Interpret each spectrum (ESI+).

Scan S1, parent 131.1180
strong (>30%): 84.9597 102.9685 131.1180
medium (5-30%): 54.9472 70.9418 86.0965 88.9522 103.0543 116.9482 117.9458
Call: Reads as inorganic or metal-containing ion. The spectrum may be mixed. RT = 3.5 min Collision energy 32.

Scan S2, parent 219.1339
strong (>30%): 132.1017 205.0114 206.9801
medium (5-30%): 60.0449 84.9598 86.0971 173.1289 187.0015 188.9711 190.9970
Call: Ion formula C9H19N2O4+; adduct and structure open. Some main peaks are unassigned, so the spectrum may be mixed. RT = 3.5 min Collision energy 32.

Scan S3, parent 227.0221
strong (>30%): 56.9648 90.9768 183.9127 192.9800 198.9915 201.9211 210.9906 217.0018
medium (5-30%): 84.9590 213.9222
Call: Reads as inorganic or metal-containing ion. The spectrum may be mixed. RT = 3.5 min Collision energy 32.

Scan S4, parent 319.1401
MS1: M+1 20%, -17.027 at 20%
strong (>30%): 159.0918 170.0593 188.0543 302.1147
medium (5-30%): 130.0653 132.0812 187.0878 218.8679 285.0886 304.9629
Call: [M+H]+ of C15H18N4O4; probably Trp-Asn, NC(=O)CC(NC(=O)C(N)Cc1c[nH]c2ccccc12)C(=O)O or a near isomer. Likely class: Carboxylic acids and derivatives. RT = 3.5 min Collision energy 32.
Fragment ions: 130.0653: C9H8N+ | 132.0812: C9H10N+ | 159.0918: C10H11N2+ | 170.0593: C11H8NO+ | 188.0543: C5H8N4O4+• | 302.1147: C15H16N3O4+
Structure candidates for C15H18N4O4 [M+H]+, most likely first: Trp-Asn, NC(=O)CC(NC(=O)C(N)Cc1c[nH]c2ccccc12)C(=O)O 0.75 | other 0.25

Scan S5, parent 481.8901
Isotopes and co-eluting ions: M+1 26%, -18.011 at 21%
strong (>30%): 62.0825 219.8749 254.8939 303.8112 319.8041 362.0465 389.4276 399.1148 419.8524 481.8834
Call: Reads as inorganic or metal-containing ion. This scan alone may not settle the call. RT = 3.5 min Collision energy 32.

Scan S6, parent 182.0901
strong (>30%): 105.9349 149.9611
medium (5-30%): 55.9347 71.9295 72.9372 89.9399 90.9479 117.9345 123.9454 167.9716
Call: Reads as inorganic or metal-containing ion. The spectrum may be mixed. RT = 3.6 min Collision energy 32.

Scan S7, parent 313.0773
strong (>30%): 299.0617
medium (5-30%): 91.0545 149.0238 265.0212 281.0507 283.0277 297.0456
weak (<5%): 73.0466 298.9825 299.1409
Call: Losses from the precursor: CH4O to 281.0507. Small ions: 91.0545 C7H7+. Often a marker: 91.0545 (benzyl or tropylium); isomers are possible. RT = 3.7 min Collision energy 32.

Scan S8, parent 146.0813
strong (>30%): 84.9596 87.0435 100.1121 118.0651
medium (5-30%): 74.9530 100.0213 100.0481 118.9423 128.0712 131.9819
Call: Tentative composition C6H12NO3+. Some main peaks are unassigned, so the spectrum may be mixed. The spectrum may be mixed. RT = 3.7 min Collision energy 32.

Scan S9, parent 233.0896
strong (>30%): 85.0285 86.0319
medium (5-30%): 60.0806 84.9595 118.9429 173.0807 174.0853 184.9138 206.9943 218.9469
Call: Ion formula C10H14N2NaO3+; adduct and structure open. Another ion of the same compound would help confirm this. The spectrum may be mixed. RT = 3.7 min Collision energy 32.

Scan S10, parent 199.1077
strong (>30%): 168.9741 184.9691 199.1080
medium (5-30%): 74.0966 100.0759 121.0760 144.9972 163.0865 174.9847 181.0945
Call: Ion formula C9H15N2O3+; adduct and structure open. Another ion of the same compound would help confirm this. The spectrum may be mixed. RT = 3.8 min Collision energy 32.

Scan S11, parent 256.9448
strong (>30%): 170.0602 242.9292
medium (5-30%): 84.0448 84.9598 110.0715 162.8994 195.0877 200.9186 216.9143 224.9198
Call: Reads as inorganic or metal-containing ion. The spectrum may be mixed. RT = 3.8 min Collision energy 32.

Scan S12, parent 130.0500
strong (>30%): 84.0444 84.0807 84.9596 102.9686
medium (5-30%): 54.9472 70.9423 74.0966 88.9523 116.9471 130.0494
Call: Likely glutamic acid, NC(CCC(=O)O)C(=O)O (C5H9NO4, [M+H-H2O]+). The spectrum may be mixed. RT = 3.8 min Collision energy 32.

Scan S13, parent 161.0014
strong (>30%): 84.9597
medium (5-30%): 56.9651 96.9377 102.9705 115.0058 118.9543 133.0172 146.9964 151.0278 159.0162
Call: Reads as inorganic or metal-containing ion. The spectrum may be mixed. RT = 3.8 min Collision energy 32.

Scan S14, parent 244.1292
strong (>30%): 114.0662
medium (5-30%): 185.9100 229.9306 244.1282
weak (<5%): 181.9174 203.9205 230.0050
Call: Tentative composition C10H18N3O4+. Another ion of the same compound would help confirm this. RT = 3.9 min Collision energy 32.
Fragment ions: 114.0662: C4H8N3O+ | 244.1282: precursor

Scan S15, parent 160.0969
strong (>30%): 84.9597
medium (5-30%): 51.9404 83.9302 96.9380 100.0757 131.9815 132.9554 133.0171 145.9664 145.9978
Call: Tentative composition C7H14NO3+. This spectrum alone may not be enough to confirm it. Some main peaks are unassigned, so the spectrum may be mixed. The spectrum may be mixed. RT = 3.9 min Collision energy 32.

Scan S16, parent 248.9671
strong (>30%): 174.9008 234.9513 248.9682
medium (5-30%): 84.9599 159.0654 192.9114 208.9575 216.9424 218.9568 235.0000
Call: Reads as inorganic or metal-containing ion. The spectrum may be mixed. RT = 3.9 min Collision energy 32.

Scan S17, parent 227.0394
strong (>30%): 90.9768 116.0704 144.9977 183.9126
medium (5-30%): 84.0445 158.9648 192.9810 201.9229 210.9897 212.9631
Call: Unassigned. The spectrum may be mixed. RT = 3.9 min Collision energy 32.

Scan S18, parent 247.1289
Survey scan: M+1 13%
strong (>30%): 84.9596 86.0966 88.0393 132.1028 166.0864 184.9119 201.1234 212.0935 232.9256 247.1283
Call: C10H19N2O5+; most likely C10H18N2O5 as [M+H]+. No structure assigned. This scan alone may not settle the call. RT = 4.0 min Collision energy 32.
Fragment ions: 86.0966: C5H12N+ | 88.0393: C3H6NO2+ | 132.1028: C6H14NO2+ | 166.0864: C9H12NO2+ | 201.1234: C9H17N2O3+ | 247.1283: precursor
Structure candidates for C10H18N2O5 [M+H]+, most likely first: beta-Aspartylleucine, CC(C)CC(NC(=O)CC(N)C(=O)O)C(=O)O 0.38 | Asp-Ile, CCC(C)C(NC(=O)C(N)CC(=O)O)C(=O)O 0.03 | other 0.59

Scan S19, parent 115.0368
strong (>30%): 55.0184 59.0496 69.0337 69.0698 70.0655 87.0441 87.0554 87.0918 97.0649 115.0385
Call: Small ions: 59.0496 C3H7O+. The spectrum may be mixed. RT = 4.0 min Collision energy 32.

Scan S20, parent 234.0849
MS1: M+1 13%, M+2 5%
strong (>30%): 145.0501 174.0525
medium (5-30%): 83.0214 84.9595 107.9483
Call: Candidate ion formulas, none certain: C9H13N3NaO3+ (78% of fragment height). RT = 4.0 min Collision energy 32.

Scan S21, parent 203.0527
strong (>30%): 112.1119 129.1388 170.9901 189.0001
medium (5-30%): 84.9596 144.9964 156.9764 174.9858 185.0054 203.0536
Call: Tentative composition C6H12NaO6+. This spectrum alone may not be enough to confirm it. Some main peaks are unassigned, so the spectrum may be mixed. The spectrum may be mixed. RT = 4.1 min Collision energy 32.

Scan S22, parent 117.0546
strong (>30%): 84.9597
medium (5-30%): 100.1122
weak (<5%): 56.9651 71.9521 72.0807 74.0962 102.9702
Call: Tentative composition C5H9O3+. Another ion of the same compound would help confirm this. Some main peaks are unassigned, so the spectrum may be mixed. The spectrum may be mixed. RT = 4.2 min Collision energy 32.

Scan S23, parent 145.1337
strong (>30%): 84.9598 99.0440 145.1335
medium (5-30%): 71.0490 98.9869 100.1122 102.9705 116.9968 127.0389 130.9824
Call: Tentative composition C7H17N2O+. Some main peaks are unassigned, so the spectrum may be mixed. The spectrum may be mixed. RT = 4.3 min Collision energy 32.

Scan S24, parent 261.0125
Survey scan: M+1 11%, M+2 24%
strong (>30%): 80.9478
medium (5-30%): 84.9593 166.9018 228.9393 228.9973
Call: Reads as inorganic or metal-containing ion. RT = 4.3 min Collision energy 32.

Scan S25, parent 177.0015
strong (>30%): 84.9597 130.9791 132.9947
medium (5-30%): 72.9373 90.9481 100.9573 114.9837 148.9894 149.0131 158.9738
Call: Reads as inorganic or metal-containing ion. The spectrum may be mixed. RT = 4.3 min Collision energy 32.

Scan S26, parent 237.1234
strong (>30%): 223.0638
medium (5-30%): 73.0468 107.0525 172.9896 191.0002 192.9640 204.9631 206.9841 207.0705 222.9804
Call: Reads as siloxane background ion. The spectrum may be mixed. RT = 4.4 min Collision energy 32.

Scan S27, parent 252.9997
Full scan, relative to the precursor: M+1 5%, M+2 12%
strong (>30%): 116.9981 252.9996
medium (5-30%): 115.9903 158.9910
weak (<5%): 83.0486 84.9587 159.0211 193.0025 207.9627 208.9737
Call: C6H14NaO3S3+; most likely C6H14O3S3 as [M+Na]+. No structure assigned. Another ion of the same compound would help confirm this. RT = 4.4 min Collision energy 32.
Fragment ions: 116.9981: C2H6NaO2S+ | 158.9910: C4H8NaOS2+ | 208.9737: C4H10NaO2S3+ | 252.9996: precursor

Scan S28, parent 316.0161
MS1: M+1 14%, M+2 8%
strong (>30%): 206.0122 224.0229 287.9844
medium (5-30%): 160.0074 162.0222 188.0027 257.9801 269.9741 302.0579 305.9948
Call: Losses from the precursor: C2H4 to 287.9844, C2H6O to 269.9741. RT = 4.4 min Collision energy 32.

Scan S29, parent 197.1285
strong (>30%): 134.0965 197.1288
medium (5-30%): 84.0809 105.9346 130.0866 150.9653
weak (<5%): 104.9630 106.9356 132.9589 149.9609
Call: C10H17N2O2+; most likely C10H16N2O2 as [M+H]+. No structure assigned. Likely class: Carboxylic acids and derivatives. This scan alone may not settle the call. The spectrum may be mixed. RT = 4.4 min Collision energy 32.
Fragment ions: 84.0809: C5H10N+ | 130.0866: C6H12NO2+ | 134.0965: C9H12N+ | 197.1288: precursor
Structure candidates for C10H16N2O2 [M+H]+, most likely first: alpha-Amino-1H-pyrrole-1-hexanoic acid, NC(CCCCn1cccc1)C(=O)O 0.48 | 2-amino-6-(1H-pyrrol-2-yl)hexanoic acid, NC(CCCCc1ccc[nH]1)C(=O)O 0.03 | other 0.49

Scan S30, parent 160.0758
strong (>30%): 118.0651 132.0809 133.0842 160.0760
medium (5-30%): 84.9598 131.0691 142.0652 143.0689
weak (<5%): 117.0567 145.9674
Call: Tentative composition C10H10NO+. Another ion of the same compound would help confirm this. The spectrum may be mixed. RT = 4.5 min Collision energy 32.
Fragment ions: 118.0651: C8H8N+ | 132.0809: C9H10N+ | 142.0652: C10H8N+ | 160.0760: precursor

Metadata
Species: Homo sapiens
MS platform: Thermo Q Exactive HF-X Orbitrap
Sample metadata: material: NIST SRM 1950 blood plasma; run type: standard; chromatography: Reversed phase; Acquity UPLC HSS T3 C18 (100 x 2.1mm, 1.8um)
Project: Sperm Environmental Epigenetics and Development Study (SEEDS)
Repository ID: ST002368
